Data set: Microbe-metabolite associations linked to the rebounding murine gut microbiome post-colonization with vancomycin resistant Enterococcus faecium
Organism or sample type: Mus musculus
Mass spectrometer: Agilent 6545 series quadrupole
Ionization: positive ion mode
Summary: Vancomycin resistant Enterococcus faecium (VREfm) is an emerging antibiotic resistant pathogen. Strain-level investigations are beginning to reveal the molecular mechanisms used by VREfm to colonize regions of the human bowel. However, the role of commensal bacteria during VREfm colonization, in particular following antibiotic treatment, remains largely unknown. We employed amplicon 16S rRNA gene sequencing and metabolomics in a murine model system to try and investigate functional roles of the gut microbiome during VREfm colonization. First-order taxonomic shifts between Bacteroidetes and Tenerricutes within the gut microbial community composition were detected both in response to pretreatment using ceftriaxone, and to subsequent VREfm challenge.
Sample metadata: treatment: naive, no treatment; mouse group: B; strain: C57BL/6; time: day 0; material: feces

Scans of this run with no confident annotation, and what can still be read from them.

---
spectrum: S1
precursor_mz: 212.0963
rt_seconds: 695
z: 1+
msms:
  41.0382: 47  # C3H5+ (C4H13NO4S lost)
  42.0336: 4
  44.0492: 15  # C2H6N+ (C5H12O4S lost)
  45.0331: 20  # C2H5O+ (C5H13NO3S lost)
  46.0648: 9  # C2H8N+ (C5H10O4S lost)
  56.0491: 3
  57.0571: 2
  58.0648: 100  # C3H8N+ dimethyliminium
  59.0488: 8  # C3H7O+ (C4H11NO3S lost)
  70.0645: 5  # C4H8N+ (C3H10O4S lost)
  72.0804: 20  # C4H10N+ (C3H8O4S lost)
  86.0960: 2
  88.0755: 13  # C4H10NO+ (C3H8O3S lost)
  90.0900: 1
  96.0444: 1
  123.0103: 5  # C3H7O3S+ (C4H11NO lost)
  168.0665: 1
Call: Likely C[N+](C)(CCO)CCCS(=O)(=O)[O-] (C7H18NO4S, [M]+). Class: Organic sulfonic acids and derivatives.
Candidates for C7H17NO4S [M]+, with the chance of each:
- C[N+](C)(CCO)CCCS(=O)(=O)[O-]: 0.81
- none of these: 0.19

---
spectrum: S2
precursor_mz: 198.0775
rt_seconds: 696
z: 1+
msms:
  43.0176: 4
  45.0322: 3
  55.0172: 11  # C3H3O+ (C6H9NO3 lost)
  68.0476: 2
  69.0342: 2
  70.0648: 42  # C4H8N+ (C5H4O4 lost)
  80.0492: 2
  81.0328: 5  # C5H5O+ (C4H7NO3 lost)
  94.0272: 2
  95.0610: 4
  96.0447: 14  # C5H6NO+ (C4H6O3 lost)
  100.0487: 2
  108.0436: 13  # C6H6NO+ (C3H6O3 lost)
  109.0518: 3
  110.0706: 35
  114.0543: 15  # C5H8NO2+ (C4H4O2 lost)
  116.0715: 17
  122.0237: 2
  124.0412: 3
  124.0751: 17  # C7H10NO+ (C2H2O3 lost)
  126.0544: 13  # C6H8NO2+ (C3H4O2 lost)
  134.0586: 3
  136.0391: 69  # C7H6NO2+ (C2H6O2 lost)
  136.0756: 4  # C8H10NO+ (CH2O3 lost)
  137.0448: 3
  138.0550: 3
  150.0552: 9  # C8H8NO2+ (CH4O2 lost)
  152.0721: 15
  154.0489: 100  # C7H8NO3+ (C2H4O lost)
  155.0525: 2
  156.0750: 2
  162.0534: 7
  163.0882: 2
  170.0809: 12  # C8H12NO3+ (CO lost)
  180.0651: 12  # C9H10NO3+ (H2O lost)
  198.0753: 31  # C9H12NO4+ (precursor)
Call: Composition C9H12NO4+; not identified further. A better scan would help confirm this.
Candidates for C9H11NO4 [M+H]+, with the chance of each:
- alapyridaine, CC(C(=O)[O-])[n+]1cc(O)ccc1CO: 0.10
- CC(O)C(C(=O)O)n1ccc(=O)cc1 (in silico): 0.03
- none of these: 0.87

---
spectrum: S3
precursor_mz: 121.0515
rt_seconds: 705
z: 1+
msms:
  43.0288: 1
  52.0181: 3  # C3H2N+ (C2H3N3 lost)
  67.0290: 12  # C3H3N2+ (C2H2N2 lost)
  94.0398: 45  # C4H4N3+ (HCN lost)
  121.0509: 100  # C5H5N4+ (precursor)
Call: Likely Purine, c1ncc2nc[nH]c2n1 (C5H4N4, [M+H]+).
Candidates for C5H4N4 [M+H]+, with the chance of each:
- Purine, c1ncc2nc[nH]c2n1: 0.86
- none of these: 0.14

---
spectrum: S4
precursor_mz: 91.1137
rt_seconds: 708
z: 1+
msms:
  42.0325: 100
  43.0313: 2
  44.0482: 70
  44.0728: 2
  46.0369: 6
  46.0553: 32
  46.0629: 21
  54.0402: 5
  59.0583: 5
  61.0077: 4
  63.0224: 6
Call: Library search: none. No confident formula. Mass differences fit C2H7N to 46.0553.

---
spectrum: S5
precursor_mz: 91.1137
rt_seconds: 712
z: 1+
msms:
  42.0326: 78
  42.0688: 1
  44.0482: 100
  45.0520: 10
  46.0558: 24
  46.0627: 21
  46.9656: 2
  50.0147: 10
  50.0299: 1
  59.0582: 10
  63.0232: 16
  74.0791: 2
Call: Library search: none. No confident formula. Mass differences fit C2H7N to 46.0558.

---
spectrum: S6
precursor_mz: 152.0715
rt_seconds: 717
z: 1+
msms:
  41.0381: 35  # C3H5+ (C5H5NO2 lost)
  42.0341: 16  # C2H4N+ (C6H6O2 lost)
  51.0226: 17  # C4H3+ (C4H7NO2 lost)
  52.0185: 5  # C3H2N+ (C5H8O2 lost)
  53.0386: 18  # C4H5+ (C4H5NO2 lost)
  54.0351: 4
  55.0293: 3
  55.0534: 3
  56.0487: 4  # C3H6N+ (C5H4O2 lost)
  63.0220: 7  # C5H3+ (C3H7NO2 lost)
  64.0292: 5
  65.0386: 90  # C5H5+ (C3H5NO2 lost)
  66.0335: 9  # C4H4N+ (C4H6O2 lost)
  66.0456: 23
  67.0403: 16
  67.0531: 13  # C5H7+ (C3H3NO2 lost)
  68.0477: 3
  77.0384: 100  # C6H5+ (C2H5NO2 lost)
  77.0713: 3
  78.0343: 26  # C5H4N+ (C3H6O2 lost)
  79.0542: 63  # C6H7+ (C2H3NO2 lost)
  80.0497: 22  # C5H6N+ (C3H4O2 lost)
  81.0564: 4
  82.0655: 3
  83.0595: 2
  89.0377: 6  # C7H5+ (CH5NO2 lost)
  91.0415: 40  # C6H5N+•
  92.0489: 43  # C6H6N+ (C2H4O2 lost)
  93.0569: 34  # C6H7N+•
  94.0638: 6
  104.0498: 6  # C7H6N+ (CH4O2 lost)
  106.0642: 65  # C7H8N+ (CH2O2 lost)
  107.0727: 26  # C7H9N+•
  108.0413: 3
  108.0809: 17  # C7H10N+ (CO2 lost)
  118.0264: 3
Call: Ion C8H10NO2+, likely [M+H]+ of C8H9NO2; structure open. Class: Pyridines and derivatives.
Candidates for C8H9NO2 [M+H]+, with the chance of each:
- 2,6-dimethylpyridine-3-carboxylic acid, Cc1ccc(C(=O)O)c(C)n1: 0.10
- none of these: 0.90

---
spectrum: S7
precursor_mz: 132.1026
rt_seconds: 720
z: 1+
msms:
  41.0384: 34  # C3H5+ (C3H9NO2 lost)
  42.0333: 8  # C2H4N+ (C4H10O2 lost)
  43.0164: 2
  43.0539: 27  # C3H7+ (C3H7NO2 lost)
  44.0492: 43  # C2H6N+ (C4H8O2 lost)
  51.0224: 5  # C4H3+ (C2H11NO2 lost)
  53.0391: 2
  55.0537: 7  # C4H7+ (C2H7NO2 lost)
  56.0486: 2
  57.0325: 2
  57.0577: 4
  58.0647: 100  # C3H8N+ (C3H6O2 lost)
  59.0727: 2
  62.9285: 11
  69.0689: 1
  70.0641: 3
  71.0730: 3
  72.0796: 1
  77.0367: 1
  78.0420: 2
  84.0802: 3
  86.0850: 1
  89.0362: 2
Call: Tentatively Leucine, CC(C)CC(N)C(=O)O or a related isomer (C6H13NO2, [M+H]+).
Candidates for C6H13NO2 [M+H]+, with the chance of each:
- Leucine, CC(C)CC(N)C(=O)O: 0.69
- Norleucine, CCCCC(N)C(=O)O: 0.03
- none of these: 0.28

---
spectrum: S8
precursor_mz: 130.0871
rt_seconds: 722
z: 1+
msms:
  41.0380: 3
  42.0335: 100  # C2H4N+ (C4H8O2 lost)
  43.0409: 2
  44.0491: 10  # C2H6N+ (C4H6O2 lost)
  54.0336: 1
  55.0539: 2
  56.0494: 1
  57.0574: 1
  65.0377: 1
  67.0420: 4
  68.0489: 2
  69.0572: 4
  70.0654: 3
  82.0647: 26  # C5H8N+ (CH4O2 lost)
  84.0806: 86  # C5H10N+ (CH2O2 lost)
Call: [M+H]+ of C6H11NO2; best candidate, uncertain: N-Methyl-L-proline, CN1CCCC1C(=O)O.
Candidates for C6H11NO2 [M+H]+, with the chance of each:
- N-Methyl-L-proline, CN1CCCC1C(=O)O: 0.54
- none of these: 0.46

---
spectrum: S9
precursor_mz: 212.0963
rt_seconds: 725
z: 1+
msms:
  41.0382: 50  # C3H5+ (C4H13NO4S lost)
  42.0335: 3
  43.0176: 1
  44.0494: 11  # C2H6N+ (C5H12O4S lost)
  45.0330: 19  # C2H5O+ (C5H13NO3S lost)
  46.0648: 8  # C2H8N+ (C5H10O4S lost)
  56.0492: 2
  57.0573: 2
  58.0649: 100  # C3H8N+ dimethyliminium
  59.0491: 7  # C3H7O+ (C4H11NO3S lost)
  70.0643: 5  # C4H8N+ (C3H10O4S lost)
  72.0805: 21  # C4H10N+ (C3H8O4S lost)
  86.0962: 2
  88.0756: 12  # C4H10NO+ (C3H8O3S lost)
  90.0908: 2
  122.0602: 1
  123.0112: 3
Call: Likely C[N+](C)(CCO)CCCS(=O)(=O)[O-] (C7H18NO4S, [M]+).
Candidates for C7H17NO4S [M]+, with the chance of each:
- C[N+](C)(CCO)CCCS(=O)(=O)[O-]: 0.81
- none of these: 0.19

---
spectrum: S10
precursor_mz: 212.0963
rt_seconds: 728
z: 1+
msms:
  41.0382: 14  # C3H5+ (C4H13NO4S lost)
  44.0488: 1
  45.0330: 4  # C2H5O+ (C5H13NO3S lost)
  46.0649: 6  # C2H8N+ (C5H10O4S lost)
  58.0648: 10  # C3H8N+ (C4H10O4S lost)
  59.0489: 11  # C3H7O+ (C4H11NO3S lost)
  70.0646: 1
  72.0805: 26  # C4H10N+ (C3H8O4S lost)
  86.0956: 1
  88.0755: 4  # C4H10NO+ (C3H8O3S lost)
  90.0913: 40  # C4H12NO+ (C3H6O3S lost)
  110.0602: 1
  123.0107: 37  # C3H7O3S+ (C4H11NO lost)
  130.1234: 1
  150.0539: 1
  166.0520: 1
  168.0686: 18  # C5H14NO3S+ (C2H4O lost)
  212.0952: 100  # C7H18NO4S+ (precursor)
Call: Composition C7H18NO4S+; not identified further.
Candidates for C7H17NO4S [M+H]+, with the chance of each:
- C[N+](C)(CCO)CCCS(=O)(=O)[O-]: 0.30
- none of these: 0.70

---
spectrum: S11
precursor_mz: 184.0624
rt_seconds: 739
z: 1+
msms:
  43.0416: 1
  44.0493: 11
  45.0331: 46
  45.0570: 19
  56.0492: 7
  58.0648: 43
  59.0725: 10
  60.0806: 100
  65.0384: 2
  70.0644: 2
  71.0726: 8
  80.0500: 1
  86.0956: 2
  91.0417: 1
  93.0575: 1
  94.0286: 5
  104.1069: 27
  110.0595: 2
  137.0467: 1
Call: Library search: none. No confident formula. By mass alone: 104.1069 C5H14NO+, 60.0806 C3H10N+, 58.0648 C3H8N+, 56.0492 C3H6N+, 45.0331 C2H5O+, 44.0493 C2H6N+.

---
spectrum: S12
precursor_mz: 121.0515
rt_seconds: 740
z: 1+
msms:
  43.0288: 1
  52.0176: 4  # C3H2N+ (C2H3N3 lost)
  67.0286: 13  # C3H3N2+ (C2H2N2 lost)
  94.0397: 45  # C4H4N3+ (HCN lost)
  121.0508: 100  # C5H5N4+ (precursor)
Call: Likely Purine, c1ncc2nc[nH]c2n1 (C5H4N4, [M+H]+).
Candidates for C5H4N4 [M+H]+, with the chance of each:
- Purine, c1ncc2nc[nH]c2n1: 0.86
- none of these: 0.14

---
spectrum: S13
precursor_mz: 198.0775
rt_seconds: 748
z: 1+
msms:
  96.0443: 4  # C5H6NO+ (C4H6O3 lost)
  134.0596: 1
  136.0394: 8  # C7H6NO2+ (C2H6O2 lost)
  136.0756: 2
  152.0817: 2
  154.0498: 91  # C7H8NO3+ (C2H4O lost)
  180.0653: 11  # C9H10NO3+ (H2O lost)
  181.0968: 1
  198.0764: 100  # C9H12NO4+ (precursor)
Call: Ion formula probably C9H12NO4+.

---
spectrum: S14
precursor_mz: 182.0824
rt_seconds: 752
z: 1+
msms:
  41.0380: 2
  43.0175: 69  # C2H3O+ (C7H9NO2 lost)
  43.0430: 1
  45.0331: 43  # C2H5O+ (C7H7NO2 lost)
  55.0531: 1
  87.0439: 96  # C4H7O2+ (C5H5NO lost)
  87.0934: 2
  96.0443: 100  # C5H6NO+ (C4H6O2 lost)
  96.0803: 2
  109.0759: 4
  110.0596: 1
  138.0561: 2
  164.0782: 2
  167.0568: 2
  182.0855: 6
Call: Ion C9H12NO3+, likely [M]+ of C9H12NO3; structure open.
Candidates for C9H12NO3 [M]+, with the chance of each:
- O=C(O)CCC[n+]1cccc(O)c1 (in silico): 0.20
- none of these: 0.80

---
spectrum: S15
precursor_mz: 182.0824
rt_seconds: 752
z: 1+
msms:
  41.0380: 37  # C3H5+ (C6H7NO3 lost)
  43.0174: 68  # C2H3O+ (C7H9NO2 lost)
  43.0416: 1
  43.0540: 3
  44.9963: 3
  45.0331: 100  # C2H5O+ (C7H7NO2 lost)
  45.0596: 2
  51.0220: 2
  53.0238: 1
  53.0396: 3
  55.0534: 2
  56.0123: 1
  56.0495: 2
  65.0369: 1
  67.0408: 1
  67.0527: 1
  68.0151: 1
  68.0497: 14  # C4H6N+ (C5H6O3 lost)
  69.0337: 2
  69.0432: 1
  69.0674: 1
  78.0339: 12  # C5H4N+ (C4H8O3 lost)
  80.0499: 4
  87.0432: 5  # C4H7O2+ (C5H5NO lost)
  91.0523: 1
  92.0494: 3
  94.0506: 2
  95.0246: 1
  96.0441: 64  # C5H6NO+ (C4H6O2 lost)
  96.0948: 1
  107.0570: 1
  109.0742: 2
  136.0748: 2
  152.0341: 2
  166.0467: 1
Call: Ion formula probably C9H12NO3+.
Candidates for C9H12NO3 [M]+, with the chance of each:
- O=C(O)CCC[n+]1cccc(O)c1 (in silico): 0.18
- none of these: 0.82

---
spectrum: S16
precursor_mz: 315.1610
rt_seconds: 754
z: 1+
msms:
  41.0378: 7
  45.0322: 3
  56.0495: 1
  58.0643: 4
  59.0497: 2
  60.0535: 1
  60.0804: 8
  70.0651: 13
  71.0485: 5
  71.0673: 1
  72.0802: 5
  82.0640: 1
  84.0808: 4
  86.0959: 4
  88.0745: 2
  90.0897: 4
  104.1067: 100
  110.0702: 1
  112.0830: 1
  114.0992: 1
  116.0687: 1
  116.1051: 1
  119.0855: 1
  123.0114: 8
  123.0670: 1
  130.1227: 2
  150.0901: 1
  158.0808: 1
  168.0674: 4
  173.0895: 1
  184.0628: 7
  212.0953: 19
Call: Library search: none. No confident formula. By mass alone: 104.1067 C5H14NO+, 72.0802 C4H10N+, 70.0651 C4H8N+, 60.0804 C3H10N+.
